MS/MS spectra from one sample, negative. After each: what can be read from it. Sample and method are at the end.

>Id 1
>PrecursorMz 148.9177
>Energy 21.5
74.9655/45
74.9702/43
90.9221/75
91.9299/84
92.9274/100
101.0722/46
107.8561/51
Likely inorganic or metal-containing ion. This scan alone may not settle the call. The spectrum may be mixed. tR 1382 s.

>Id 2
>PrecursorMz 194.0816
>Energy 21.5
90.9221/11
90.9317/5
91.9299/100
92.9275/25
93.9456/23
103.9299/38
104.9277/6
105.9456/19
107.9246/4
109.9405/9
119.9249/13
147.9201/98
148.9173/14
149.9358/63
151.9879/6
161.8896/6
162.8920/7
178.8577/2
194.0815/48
Likely inorganic or metal-containing ion. The spectrum may be mixed. tR 1383 s.

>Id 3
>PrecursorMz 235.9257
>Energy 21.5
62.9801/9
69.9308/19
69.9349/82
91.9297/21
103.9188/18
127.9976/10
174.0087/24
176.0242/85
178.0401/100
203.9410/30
Likely inorganic or metal-containing ion. This scan alone may not settle the call. tR 1383 s.

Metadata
Organism: Solanum lycopersicum
MS platform: Thermo Q Exactive Plus Orbitrap
Method: C30 reversed phase, negative mode
Extract: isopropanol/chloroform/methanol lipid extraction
Strain: Moneymaker
Material: roots
Treatment: hypoxia (48 h waterlogging)
Run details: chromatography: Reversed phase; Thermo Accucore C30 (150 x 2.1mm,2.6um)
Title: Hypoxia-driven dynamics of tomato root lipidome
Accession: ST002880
